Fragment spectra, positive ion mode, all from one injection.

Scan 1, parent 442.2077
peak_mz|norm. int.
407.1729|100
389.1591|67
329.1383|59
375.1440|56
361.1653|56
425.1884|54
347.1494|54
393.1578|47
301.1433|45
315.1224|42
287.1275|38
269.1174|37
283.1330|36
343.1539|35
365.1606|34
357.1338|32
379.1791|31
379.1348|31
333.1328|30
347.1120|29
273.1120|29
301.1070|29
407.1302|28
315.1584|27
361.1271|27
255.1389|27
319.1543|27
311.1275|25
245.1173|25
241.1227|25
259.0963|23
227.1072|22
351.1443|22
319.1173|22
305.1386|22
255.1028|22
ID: Mass differences fit C3H9NO2 to 351.1443. Likely formula C21H28O9 ([M+NH4]+, ion C21H32NO9+). tR 370 s.

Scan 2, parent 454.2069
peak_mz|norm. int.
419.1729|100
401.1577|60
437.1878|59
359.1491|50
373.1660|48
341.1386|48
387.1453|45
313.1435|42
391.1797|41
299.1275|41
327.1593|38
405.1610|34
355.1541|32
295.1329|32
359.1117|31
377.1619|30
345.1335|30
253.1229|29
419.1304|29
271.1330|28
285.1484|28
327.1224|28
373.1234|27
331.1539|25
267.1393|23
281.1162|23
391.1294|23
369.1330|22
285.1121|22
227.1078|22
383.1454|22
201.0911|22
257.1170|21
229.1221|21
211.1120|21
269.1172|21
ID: Likely formula C22H28O9 ([M+NH4]+, ion C22H32NO9+). tR 356 s.

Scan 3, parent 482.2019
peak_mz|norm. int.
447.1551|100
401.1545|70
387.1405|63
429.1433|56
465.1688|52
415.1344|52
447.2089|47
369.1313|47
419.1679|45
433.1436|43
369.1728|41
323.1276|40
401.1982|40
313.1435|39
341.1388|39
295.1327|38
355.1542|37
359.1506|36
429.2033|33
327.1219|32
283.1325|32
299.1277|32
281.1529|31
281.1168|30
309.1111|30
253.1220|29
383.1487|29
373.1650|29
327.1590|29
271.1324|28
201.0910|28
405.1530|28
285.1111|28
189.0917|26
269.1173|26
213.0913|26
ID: Likely formula C23H28O10 ([M+NH4]+, ion C23H32NO10+). tR 365 s.

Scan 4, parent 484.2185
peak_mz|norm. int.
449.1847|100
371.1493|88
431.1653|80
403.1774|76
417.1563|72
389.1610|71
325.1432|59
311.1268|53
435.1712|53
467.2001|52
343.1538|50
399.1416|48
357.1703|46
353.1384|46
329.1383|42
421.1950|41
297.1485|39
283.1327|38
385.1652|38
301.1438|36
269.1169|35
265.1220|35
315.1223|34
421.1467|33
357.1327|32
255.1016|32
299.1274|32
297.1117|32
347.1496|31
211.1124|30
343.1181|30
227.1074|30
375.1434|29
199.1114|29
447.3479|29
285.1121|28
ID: Composition C23H34NO10+; not identified further. tR 371 s.

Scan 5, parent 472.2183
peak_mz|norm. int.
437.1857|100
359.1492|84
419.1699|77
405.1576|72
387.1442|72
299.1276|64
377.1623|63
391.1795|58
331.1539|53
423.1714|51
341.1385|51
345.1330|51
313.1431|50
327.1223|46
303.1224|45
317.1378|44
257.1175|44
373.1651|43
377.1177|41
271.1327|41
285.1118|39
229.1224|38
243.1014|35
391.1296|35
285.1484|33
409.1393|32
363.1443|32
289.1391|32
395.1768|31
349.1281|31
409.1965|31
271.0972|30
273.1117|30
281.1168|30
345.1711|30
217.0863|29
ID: Composition C22H34NO10+; not identified further. tR 373 s.

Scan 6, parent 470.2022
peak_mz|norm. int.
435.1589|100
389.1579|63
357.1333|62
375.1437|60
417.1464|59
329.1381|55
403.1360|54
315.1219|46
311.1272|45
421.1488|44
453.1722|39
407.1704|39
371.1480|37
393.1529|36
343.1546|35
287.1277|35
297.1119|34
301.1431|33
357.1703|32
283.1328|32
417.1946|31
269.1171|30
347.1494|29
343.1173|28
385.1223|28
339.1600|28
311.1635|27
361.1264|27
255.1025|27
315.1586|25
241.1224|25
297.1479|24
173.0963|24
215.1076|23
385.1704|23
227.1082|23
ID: Likely formula C22H28O10 ([M+NH4]+, ion C22H32NO10+). tR 367 s.

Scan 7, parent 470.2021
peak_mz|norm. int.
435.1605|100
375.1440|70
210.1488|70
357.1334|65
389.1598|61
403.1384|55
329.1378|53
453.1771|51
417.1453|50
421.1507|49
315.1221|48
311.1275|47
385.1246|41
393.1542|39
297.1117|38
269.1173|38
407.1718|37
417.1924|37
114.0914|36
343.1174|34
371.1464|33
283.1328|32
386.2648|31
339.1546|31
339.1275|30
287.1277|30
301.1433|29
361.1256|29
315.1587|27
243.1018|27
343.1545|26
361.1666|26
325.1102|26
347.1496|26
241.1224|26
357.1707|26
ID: Mass differences fit NH3 to 453.1771. Composition C22H32NO10+; not identified further. tR 355 s.

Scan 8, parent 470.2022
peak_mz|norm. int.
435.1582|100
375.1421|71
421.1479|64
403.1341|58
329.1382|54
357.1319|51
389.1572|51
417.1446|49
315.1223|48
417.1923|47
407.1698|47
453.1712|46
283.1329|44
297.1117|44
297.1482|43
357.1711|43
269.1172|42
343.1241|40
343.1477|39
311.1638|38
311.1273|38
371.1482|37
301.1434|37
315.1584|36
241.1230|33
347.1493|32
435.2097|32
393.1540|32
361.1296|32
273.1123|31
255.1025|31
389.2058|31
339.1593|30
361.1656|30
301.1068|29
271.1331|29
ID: Composition C22H32NO10+; not identified further. tR 373 s.

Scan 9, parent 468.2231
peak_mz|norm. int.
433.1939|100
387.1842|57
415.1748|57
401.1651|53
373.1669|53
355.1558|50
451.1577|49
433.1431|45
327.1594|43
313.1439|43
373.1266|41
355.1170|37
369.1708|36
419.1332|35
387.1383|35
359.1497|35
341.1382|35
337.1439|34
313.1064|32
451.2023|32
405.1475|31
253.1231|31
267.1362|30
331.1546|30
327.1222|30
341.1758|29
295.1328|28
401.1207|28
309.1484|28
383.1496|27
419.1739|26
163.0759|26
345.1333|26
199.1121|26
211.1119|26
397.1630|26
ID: Likely formula C23H30O9 ([M+NH4]+, ion C23H34NO9+). tR 370 s.

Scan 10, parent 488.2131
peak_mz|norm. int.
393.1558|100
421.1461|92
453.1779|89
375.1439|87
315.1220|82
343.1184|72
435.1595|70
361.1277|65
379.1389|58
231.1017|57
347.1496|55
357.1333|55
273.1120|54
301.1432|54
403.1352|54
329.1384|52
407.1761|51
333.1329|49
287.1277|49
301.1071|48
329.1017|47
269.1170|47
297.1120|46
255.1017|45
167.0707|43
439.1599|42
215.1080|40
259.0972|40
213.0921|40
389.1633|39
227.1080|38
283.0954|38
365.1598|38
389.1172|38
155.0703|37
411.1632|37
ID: Mass differences fit H2O + NH3 to 453.1779. Likely formula C22H30O11 ([M+NH4]+, ion C22H34NO11+). tR 366 s.

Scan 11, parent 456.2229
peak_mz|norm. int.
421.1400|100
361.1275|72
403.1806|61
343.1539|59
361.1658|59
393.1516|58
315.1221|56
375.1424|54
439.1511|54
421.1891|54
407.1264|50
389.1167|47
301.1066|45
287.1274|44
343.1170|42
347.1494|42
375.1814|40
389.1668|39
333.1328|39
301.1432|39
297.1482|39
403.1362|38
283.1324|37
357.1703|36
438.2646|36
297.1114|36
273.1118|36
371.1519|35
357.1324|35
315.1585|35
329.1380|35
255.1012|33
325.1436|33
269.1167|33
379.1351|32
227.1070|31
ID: Tentative composition C22H34NO9+. A better scan would help confirm this. tR 359 s.

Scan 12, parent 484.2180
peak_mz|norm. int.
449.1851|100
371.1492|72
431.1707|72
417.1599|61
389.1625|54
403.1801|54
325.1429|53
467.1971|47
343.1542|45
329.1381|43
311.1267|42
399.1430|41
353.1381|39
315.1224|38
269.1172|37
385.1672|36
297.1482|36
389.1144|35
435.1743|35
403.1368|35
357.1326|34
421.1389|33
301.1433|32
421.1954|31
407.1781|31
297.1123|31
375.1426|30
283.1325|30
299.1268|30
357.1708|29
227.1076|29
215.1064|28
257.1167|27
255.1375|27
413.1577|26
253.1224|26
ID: Composition C23H34NO10+; not identified further. tR 359 s.

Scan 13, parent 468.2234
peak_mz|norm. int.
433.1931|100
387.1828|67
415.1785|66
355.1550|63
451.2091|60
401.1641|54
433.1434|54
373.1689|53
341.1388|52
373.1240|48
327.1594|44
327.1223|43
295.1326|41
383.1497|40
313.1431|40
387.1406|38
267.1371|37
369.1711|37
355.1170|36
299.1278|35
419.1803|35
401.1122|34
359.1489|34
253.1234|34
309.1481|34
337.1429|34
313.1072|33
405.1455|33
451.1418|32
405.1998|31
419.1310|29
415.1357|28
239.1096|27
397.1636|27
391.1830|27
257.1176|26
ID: Composition C23H34NO9+; not identified further. tR 376 s.

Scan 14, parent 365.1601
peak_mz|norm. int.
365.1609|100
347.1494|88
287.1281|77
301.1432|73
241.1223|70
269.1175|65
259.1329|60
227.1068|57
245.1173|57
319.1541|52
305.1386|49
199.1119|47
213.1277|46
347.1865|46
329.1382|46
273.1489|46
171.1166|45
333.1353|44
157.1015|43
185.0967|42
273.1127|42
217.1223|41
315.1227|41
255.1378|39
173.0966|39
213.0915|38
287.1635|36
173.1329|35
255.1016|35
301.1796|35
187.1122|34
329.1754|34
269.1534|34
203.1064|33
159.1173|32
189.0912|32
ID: Mass differences fit H2O to 347.1494, CH2O2 to 319.1541, C2H4O2 to 305.1386, CH2O2 + H2O to 301.1432. Likely formula C19H24O7 ([M+H]+, ion C19H25O7+). tR 371 s.

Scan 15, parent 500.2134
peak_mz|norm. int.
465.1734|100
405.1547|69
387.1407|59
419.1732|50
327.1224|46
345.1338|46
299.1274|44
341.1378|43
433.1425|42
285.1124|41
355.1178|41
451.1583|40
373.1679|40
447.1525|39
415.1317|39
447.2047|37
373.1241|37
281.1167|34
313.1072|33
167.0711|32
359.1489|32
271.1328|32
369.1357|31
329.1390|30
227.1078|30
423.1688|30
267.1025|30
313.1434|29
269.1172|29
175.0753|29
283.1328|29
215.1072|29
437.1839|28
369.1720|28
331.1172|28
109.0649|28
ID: Likely formula C23H30O11 ([M+NH4]+, ion C23H34NO11+). tR 365 s.

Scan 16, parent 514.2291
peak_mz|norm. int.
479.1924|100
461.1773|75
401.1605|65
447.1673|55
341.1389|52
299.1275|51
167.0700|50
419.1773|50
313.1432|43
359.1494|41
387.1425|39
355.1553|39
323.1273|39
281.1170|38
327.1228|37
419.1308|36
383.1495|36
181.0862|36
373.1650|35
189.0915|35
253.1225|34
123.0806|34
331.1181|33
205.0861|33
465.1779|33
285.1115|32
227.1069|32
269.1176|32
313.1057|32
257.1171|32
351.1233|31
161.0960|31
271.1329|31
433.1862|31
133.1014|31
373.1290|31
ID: Mass differences fit H2O + NH3 to 479.1924. Tentative composition C24H36NO11+. tR 374 s.

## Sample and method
Source given for the study: environmental samples
MS platform: Q Exactive
Preparation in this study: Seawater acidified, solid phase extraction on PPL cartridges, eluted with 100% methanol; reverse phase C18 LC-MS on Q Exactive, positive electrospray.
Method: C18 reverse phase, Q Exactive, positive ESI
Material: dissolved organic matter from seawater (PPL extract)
Extract: solid phase extraction (PPL), methanol
Study: Lab ETNP 2017 and 2018
Repository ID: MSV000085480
